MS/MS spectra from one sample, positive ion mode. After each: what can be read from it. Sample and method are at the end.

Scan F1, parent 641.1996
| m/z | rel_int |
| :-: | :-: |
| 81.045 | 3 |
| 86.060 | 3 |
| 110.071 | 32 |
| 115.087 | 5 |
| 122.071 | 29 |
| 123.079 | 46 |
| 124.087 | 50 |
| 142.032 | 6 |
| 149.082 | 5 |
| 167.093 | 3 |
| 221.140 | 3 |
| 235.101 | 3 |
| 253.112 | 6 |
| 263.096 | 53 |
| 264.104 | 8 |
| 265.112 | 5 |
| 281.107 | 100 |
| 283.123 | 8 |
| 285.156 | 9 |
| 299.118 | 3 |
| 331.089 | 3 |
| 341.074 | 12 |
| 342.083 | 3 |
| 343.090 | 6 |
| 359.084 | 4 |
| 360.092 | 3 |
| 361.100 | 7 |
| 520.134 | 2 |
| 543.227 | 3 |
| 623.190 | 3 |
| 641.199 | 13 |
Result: By mass alone: 124.087 C6H10N3+, 122.071 C6H8N3+, 115.087 C5H11N2O+, 110.071 C5H8N3+. Often a marker: 110.071 (histidine immonium); isomers are possible. Eluted at 140 s.

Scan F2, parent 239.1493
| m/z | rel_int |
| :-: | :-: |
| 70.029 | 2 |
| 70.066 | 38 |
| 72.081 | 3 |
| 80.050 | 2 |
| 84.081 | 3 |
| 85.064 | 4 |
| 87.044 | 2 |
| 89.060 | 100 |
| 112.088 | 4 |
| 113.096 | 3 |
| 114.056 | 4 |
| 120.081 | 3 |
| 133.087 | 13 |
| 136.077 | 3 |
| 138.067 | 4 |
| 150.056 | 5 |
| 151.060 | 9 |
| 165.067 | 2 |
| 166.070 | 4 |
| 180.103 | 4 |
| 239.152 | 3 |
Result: By mass alone: 89.060 C4H9O2+, 70.066 C4H8N+. Often a marker: 89.060 (polyethylene glycol unit), 70.066 (proline immonium); isomers are possible. Eluted at 140 s.

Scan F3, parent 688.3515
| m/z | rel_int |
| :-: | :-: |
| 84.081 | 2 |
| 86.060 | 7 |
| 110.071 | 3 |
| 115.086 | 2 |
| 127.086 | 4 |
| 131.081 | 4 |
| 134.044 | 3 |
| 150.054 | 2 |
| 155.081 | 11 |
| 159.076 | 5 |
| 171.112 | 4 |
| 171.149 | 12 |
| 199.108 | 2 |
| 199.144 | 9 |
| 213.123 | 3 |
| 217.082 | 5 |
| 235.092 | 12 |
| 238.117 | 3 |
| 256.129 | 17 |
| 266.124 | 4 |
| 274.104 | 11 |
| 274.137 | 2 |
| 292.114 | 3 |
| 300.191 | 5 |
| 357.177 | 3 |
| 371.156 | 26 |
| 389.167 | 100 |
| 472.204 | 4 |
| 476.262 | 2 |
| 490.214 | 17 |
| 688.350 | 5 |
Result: By mass alone: 159.076 C6H11N2O3+, 86.060 C4H8NO+. Eluted at 139 s.

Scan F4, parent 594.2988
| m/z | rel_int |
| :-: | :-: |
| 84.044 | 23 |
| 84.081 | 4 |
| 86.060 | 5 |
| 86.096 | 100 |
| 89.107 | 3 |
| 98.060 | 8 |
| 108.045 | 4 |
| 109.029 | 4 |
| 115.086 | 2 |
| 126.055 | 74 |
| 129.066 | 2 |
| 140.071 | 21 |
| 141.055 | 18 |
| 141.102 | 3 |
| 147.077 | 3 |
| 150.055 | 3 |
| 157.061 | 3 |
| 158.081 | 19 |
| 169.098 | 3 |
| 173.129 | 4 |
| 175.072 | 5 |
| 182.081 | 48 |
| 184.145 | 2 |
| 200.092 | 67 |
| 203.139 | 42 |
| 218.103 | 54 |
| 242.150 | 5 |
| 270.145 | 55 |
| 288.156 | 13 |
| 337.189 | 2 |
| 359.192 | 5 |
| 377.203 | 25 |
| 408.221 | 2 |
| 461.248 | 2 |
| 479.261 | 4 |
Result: By mass alone: 158.081 C7H12NO3+, 141.055 C7H9O3+, 140.071 C7H10NO2+, 126.055 C6H8NO2+, 98.060 C5H8NO+, 86.096 C5H12N+, 86.060 C4H8NO+, 84.044 C4H6NO+. Often a marker: 86.096 (leucine or isoleucine immonium), 84.044 (glutamate or glutamine fragment); isomers are possible. Eluted at 142 s.

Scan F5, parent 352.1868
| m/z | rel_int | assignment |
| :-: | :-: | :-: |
| 70.065 | 2 |  |
| 72.081 | 16 | C4H10N+ |
| 86.096 | 45 | C5H12N+ |
| 119.049 | 3 |  |
| 120.081 | 43 | C8H10N+ |
| 136.076 | 100 | C8H10NO+ |
| 219.150 | 11 | C13H19N2O+ |
| 239.103 | 7 | C11H15N2O4+ |
| 249.160 | 14 | C14H21N2O2+ |
Result: [M+H]+ of C17H25N3O5; a weak lead is Phe-Val-Ser, CC(C)C(NC(=O)C(N)Cc1ccccc1)C(=O)NC(CO)C(=O)O or something close to it. Likely class: Polypeptides. (p = 0.52). Eluted at 137 s.
Ranked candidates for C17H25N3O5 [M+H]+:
- Phe-Val-Ser, CC(C)C(NC(=O)C(N)Cc1ccccc1)C(=O)NC(CO)C(=O)O 0.34
- Phe-Ser-Val, CC(C)C(NC(=O)C(CO)NC(=O)C(N)Cc1ccccc1)C(=O)O 0.06
- something else 0.60

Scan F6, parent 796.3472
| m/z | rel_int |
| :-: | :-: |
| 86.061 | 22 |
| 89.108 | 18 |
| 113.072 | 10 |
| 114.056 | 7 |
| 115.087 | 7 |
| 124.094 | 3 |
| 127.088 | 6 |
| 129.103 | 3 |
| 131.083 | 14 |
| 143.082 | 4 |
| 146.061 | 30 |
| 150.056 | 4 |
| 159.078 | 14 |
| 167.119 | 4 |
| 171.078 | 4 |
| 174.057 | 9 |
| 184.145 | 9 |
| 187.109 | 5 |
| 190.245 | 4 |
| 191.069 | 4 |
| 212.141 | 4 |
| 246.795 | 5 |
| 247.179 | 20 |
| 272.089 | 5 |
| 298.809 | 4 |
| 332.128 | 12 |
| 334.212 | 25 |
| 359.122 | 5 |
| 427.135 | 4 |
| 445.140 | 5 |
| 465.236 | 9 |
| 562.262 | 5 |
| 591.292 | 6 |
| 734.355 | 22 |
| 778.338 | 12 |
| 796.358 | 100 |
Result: Losses from the precursor: H2O to 778.338. By mass alone: 143.082 C6H11N2O2+, 115.087 C5H11N2O+, 114.056 C5H8NO2+, 113.072 C5H9N2O+, 89.108 C4H13N2+, 86.061 C4H8NO+. Eluted at 137 s.

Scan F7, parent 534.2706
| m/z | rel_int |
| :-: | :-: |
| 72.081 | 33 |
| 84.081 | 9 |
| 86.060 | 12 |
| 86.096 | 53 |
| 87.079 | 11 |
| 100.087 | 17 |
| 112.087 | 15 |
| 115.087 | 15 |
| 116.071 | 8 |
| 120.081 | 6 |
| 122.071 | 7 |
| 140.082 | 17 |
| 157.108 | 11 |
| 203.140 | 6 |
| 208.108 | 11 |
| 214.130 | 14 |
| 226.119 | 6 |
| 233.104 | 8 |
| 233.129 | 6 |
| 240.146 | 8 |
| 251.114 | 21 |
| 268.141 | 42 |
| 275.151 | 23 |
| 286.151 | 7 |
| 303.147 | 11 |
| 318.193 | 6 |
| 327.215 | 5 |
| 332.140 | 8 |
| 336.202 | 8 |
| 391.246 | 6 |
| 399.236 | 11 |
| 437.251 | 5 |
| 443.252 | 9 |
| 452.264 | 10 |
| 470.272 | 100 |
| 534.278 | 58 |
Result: By mass alone: 157.108 C6H13N4O+, 140.082 C6H10N3O+, 122.071 C6H8N3+, 120.081 C8H10N+, 116.071 C5H10NO2+, 115.087 C5H11N2O+, 112.087 C5H10N3+, 100.087 C4H10N3+, 86.096 C5H12N+, 86.060 C4H8NO+, 84.081 C5H10N+, 72.081 C4H10N+. Often a marker: 86.096 (leucine or isoleucine immonium); isomers are possible. Eluted at 140 s.

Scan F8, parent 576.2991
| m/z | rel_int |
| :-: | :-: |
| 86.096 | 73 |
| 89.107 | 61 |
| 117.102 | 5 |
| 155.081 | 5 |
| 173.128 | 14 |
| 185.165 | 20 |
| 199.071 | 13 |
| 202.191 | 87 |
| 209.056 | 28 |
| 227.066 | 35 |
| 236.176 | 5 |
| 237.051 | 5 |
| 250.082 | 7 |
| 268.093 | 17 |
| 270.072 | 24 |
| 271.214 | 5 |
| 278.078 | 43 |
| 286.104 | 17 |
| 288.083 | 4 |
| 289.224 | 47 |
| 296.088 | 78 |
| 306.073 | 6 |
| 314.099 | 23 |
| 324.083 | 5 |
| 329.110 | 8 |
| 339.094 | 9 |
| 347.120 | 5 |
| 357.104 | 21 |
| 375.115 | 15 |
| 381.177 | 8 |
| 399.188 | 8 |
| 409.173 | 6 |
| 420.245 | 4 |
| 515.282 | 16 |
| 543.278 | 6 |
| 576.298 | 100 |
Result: By mass alone: 173.128 C8H17N2O2+, 155.081 C7H11N2O2+, 117.102 C5H13N2O+, 89.107 C4H13N2+, 86.096 C5H12N+. Often a marker: 86.096 (leucine or isoleucine immonium); isomers are possible. Eluted at 140 s.

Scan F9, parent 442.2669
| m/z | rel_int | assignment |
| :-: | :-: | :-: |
| 70.065 | 100 | C4H8N+ |
| 71.068 | 4 |  |
| 72.081 | 20 | C4H10N+ |
| 86.096 | 3 |  |
| 116.071 | 6 | C5H10NO2+ |
| 141.102 | 3 |  |
| 143.118 | 6 | C7H15N2O+ |
| 169.098 | 2 |  |
| 169.134 | 83 | C9H17N2O+ |
| 170.137 | 12 |  |
| 171.113 | 3 |  |
| 175.108 | 7 | C7H15N2O3+ |
| 197.129 | 39 | C10H17N2O2+ |
| 198.132 | 5 |  |
| 227.103 | 11 | C10H15N2O4+ |
| 228.106 | 10 |  |
| 230.114 | 8 | C9H16N3O4+ |
| 268.166 | 3 |  |
| 272.161 | 67 | C12H22N3O4+ |
| 326.171 | 2 |  |
| 327.174 | 6 |  |
| 343.198 | 2 |  |
Result: [M+H]+ of C20H35N5O6; a weak lead is CCC(C)C(N)C(=O)N1CCCC1C(=O)NCC(=O)NC(C(=O)NCC(=O)O)C(C)C or something close to it. Likely class: Polypeptides. (p = 0.51). Eluted at 137 s.

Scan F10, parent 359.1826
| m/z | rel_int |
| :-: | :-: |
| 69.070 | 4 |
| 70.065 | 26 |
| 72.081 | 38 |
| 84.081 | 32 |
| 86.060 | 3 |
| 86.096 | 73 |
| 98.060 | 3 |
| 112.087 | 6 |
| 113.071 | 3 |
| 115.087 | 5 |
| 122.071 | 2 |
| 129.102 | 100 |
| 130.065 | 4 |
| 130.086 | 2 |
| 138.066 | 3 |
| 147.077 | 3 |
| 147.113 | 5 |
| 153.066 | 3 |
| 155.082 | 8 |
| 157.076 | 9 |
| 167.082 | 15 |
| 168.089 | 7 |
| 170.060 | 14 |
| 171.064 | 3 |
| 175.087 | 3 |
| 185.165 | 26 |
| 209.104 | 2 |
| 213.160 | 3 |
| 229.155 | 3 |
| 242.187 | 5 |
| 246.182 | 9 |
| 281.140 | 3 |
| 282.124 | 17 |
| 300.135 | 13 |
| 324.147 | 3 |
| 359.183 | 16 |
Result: Tentative formulas, best first: C16H27N2O7+ (84% of fragment height). By mass alone: 167.082 C8H11N2O2+, 157.076 C10H9N2+, 155.082 C7H11N2O2+, 147.113 C6H15N2O2+, 129.102 C6H13N2O+, 115.087 C5H11N2O+, 112.087 C5H10N3+, 86.096 C5H12N+, 84.081 C5H10N+, 72.081 C4H10N+, 70.065 C4H8N+. Often a marker: 86.096 (leucine or isoleucine immonium), 84.081 (lysine or pipecolate immonium), 70.065 (proline immonium); isomers are possible. Eluted at 142 s.

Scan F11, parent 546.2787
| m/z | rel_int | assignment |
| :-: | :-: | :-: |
| 72.081 | 23 | C4H10N+ |
| 86.060 | 6 | C4H8NO+ |
| 86.096 | 8 | C5H12N+ |
| 98.060 | 6 | C5H8NO+ |
| 110.071 | 13 | C5H8N3+ |
| 112.087 | 32 | C5H10N3+ |
| 114.103 | 5 | C5H12N3+ |
| 115.086 | 15 | C5H11N2O+ |
| 122.071 | 9 | C6H8N3+ |
| 130.065 | 7 | C9H8N+ |
| 140.082 | 21 | C6H10N3O+ |
| 157.108 | 59 | C6H13N4O+ |
| 159.092 | 20 | C10H11N2+ |
| 167.081 | 4 | C8H11N2O2+ |
| 174.135 | 7 | C6H16N5O+ |
| 194.093 | 11 | C9H12N3O2+ |
| 209.103 | 16 | C9H13N4O2+ |
| 212.103 | 18 | C9H14N3O3+ |
| 226.130 | 65 | C9H16N5O2+ |
| 239.114 | 5 | C10H15N4O3+ |
| 243.157 | 5 | C9H19N6O2+ |
| 254.125 | 58 | C10H16N5O3+ |
| 259.108 | 18 | C14H15N2O3+ |
| 271.151 | 20 | C10H19N6O3+ |
| 272.136 | 10 | C10H18N5O4+ |
| 273.135 | 14 | C14H17N4O2+ |
| 276.134 | 6 | C14H18N3O3+ |
| 284.104 | 5 | C15H14N3O3+ |
| 289.162 | 10 | C10H21N6O4+ |
| 301.129 | 6 | C15H17N4O3+ |
| 412.209 | 6 | C20H26N7O3+ |
| 429.236 | 7 | C20H29N8O3+ |
| 458.214 | 8 | C21H28N7O5+ |
| 475.240 | 16 | C21H31N8O5+ |
| 529.252 | 13 | C24H33N8O6+ |
| 546.277 | 100 | C24H36N9O6+ precursor |
Result: C24H36N9O6+; most likely C24H35N9O6 as [M+H]+. No structure assigned. (p = 0.73). Eluted at 138 s.

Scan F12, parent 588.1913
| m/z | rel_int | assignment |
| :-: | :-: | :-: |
| 81.045 | 4 | C4H5N2+ |
| 89.107 | 3 |  |
| 110.071 | 7 | C5H8N3+ |
| 115.021 | 15 | C5H7OS+ |
| 122.071 | 100 | C6H8N3+ |
| 123.079 | 8 |  |
| 124.087 | 7 | C6H10N3+ |
| 137.082 | 3 |  |
| 139.098 | 9 | C6H11N4+ |
| 144.048 | 4 |  |
| 149.082 | 8 | C7H9N4+ |
| 154.043 | 3 |  |
| 155.081 | 4 | C7H11N2O2+ |
| 156.059 | 7 | C6H10N3S+ |
| 159.092 | 5 | C10H11N2+ |
| 162.022 | 7 | C5H8NO3S+ |
| 167.093 | 15 | C7H11N4O+ |
| 177.033 | 4 |  |
| 179.048 | 17 |  |
| 231.044 | 5 |  |
| 233.059 | 4 |  |
| 249.134 | 3 |  |
| 253.112 | 5 | C11H17N4OS+ |
| 265.112 | 8 |  |
| 275.187 | 3 |  |
| 281.107 | 5 |  |
| 283.123 | 21 |  |
| 288.065 | 22 |  |
| 293.063 | 6 |  |
| 300.112 | 18 |  |
| 308.091 | 9 |  |
| 315.094 | 65 |  |
| 402.126 | 3 |  |
| 429.155 | 7 | C16H25N6O6S+ |
| 459.147 | 76 | C17H27N6O5S2+ |
| 588.189 | 24 | C22H34N7O8S2+ precursor |
Result: C22H34N7O8S2+; most likely C22H33N7O8S2 as [M+H]+. No structure assigned. (p = 0.87). Eluted at 136 s.
Ranked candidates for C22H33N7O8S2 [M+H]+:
- CC(=C(CCO)SSCC(NC(=O)CCC(N)C(=O)O)C(=O)NCC(=O)O)N(C=O)Cc1cnc(C)nc1N (in silico) 0.15
- something else 0.85

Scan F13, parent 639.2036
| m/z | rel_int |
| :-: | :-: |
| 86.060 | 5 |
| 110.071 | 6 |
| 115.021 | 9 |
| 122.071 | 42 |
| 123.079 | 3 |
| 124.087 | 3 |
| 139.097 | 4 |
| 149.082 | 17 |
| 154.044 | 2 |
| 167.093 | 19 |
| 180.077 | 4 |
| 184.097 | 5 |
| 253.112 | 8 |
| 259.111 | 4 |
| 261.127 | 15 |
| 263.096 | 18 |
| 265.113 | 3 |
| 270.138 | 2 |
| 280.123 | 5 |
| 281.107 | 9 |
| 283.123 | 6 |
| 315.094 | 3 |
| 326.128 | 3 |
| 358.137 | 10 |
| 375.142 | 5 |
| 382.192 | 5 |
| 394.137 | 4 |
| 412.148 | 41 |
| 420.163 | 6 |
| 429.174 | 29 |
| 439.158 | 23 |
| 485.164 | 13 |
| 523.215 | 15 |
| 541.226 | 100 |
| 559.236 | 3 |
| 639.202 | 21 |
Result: Losses from the precursor: H3PO4 to 541.226. By mass alone: 167.093 C7H11N4O+, 149.082 C7H9N4+, 122.071 C6H8N3+, 110.071 C5H8N3+. Eluted at 142 s.

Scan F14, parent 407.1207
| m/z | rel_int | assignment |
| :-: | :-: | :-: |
| 70.065 | 52 | C4H8N+ |
| 71.049 | 4 |  |
| 71.068 | 3 |  |
| 72.081 | 38 | C4H10N+ |
| 73.084 | 2 |  |
| 81.034 | 3 |  |
| 84.081 | 3 |  |
| 86.060 | 5 | C4H8NO+ |
| 86.096 | 2 |  |
| 89.107 | 9 |  |
| 94.065 | 3 |  |
| 98.060 | 6 | C5H8NO+ |
| 114.055 | 3 |  |
| 115.087 | 16 | C5H11N2O+ |
| 122.060 | 3 |  |
| 131.082 | 7 | C5H11N2O2+ |
| 136.112 | 2 |  |
| 143.082 | 7 | C6H11N2O2+ |
| 150.055 | 100 | C8H8NO2+ |
| 151.059 | 11 |  |
| 154.123 | 3 |  |
| 165.066 | 7 | C8H9N2O2+ |
| 167.118 | 3 |  |
| 181.134 | 2 |  |
| 184.145 | 4 |  |
| 227.140 | 3 |  |
| 234.125 | 2 |  |
| 273.063 | 16 | C12H9N4O4+ |
| 407.121 | 3 | C17H19N4O8+ precursor |
Result: C17H19N4O8+; most likely C17H18N4O8 as [M+H]+. No structure assigned. A better scan would help confirm this. (p = 0.75). Eluted at 137 s.

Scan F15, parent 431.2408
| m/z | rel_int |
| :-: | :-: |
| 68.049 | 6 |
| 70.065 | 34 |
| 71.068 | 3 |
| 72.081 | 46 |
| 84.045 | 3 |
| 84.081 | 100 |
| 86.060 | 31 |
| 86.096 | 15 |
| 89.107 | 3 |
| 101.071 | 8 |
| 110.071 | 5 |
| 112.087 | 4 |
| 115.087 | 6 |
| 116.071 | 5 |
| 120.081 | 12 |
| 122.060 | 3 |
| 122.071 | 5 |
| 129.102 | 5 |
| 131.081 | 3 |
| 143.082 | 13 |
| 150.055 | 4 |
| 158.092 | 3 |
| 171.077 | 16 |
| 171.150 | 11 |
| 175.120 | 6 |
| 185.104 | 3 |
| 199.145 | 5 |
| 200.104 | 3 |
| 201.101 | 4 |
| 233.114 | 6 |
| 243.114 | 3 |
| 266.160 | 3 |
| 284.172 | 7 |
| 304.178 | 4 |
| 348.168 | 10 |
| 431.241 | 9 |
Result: Tentative formulas, best first: C21H31N6O4+ (100% of fragment height). By mass alone: 171.150 C9H19N2O+, 171.077 C7H11N2O3+, 143.082 C6H11N2O2+, 129.102 C6H13N2O+, 122.071 C6H8N3+, 120.081 C8H10N+, 116.071 C5H10NO2+, 115.087 C5H11N2O+, 101.071 C4H9N2O+, 86.096 C5H12N+, 86.060 C4H8NO+, 84.081 C5H10N+, 72.081 C4H10N+, 70.065 C4H8N+, 68.049 C4H6N+. Often a marker: 86.096 (leucine or isoleucine immonium), 84.081 (lysine or pipecolate immonium), 70.065 (proline immonium); isomers are possible. Eluted at 142 s.

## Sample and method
Source: Burkholderia
MS platform: Orbitrap ID-X
Genotype: empty vector control
Method: Orbitrap ID-X LC-MS/MS
Extract: XAD resin
Project: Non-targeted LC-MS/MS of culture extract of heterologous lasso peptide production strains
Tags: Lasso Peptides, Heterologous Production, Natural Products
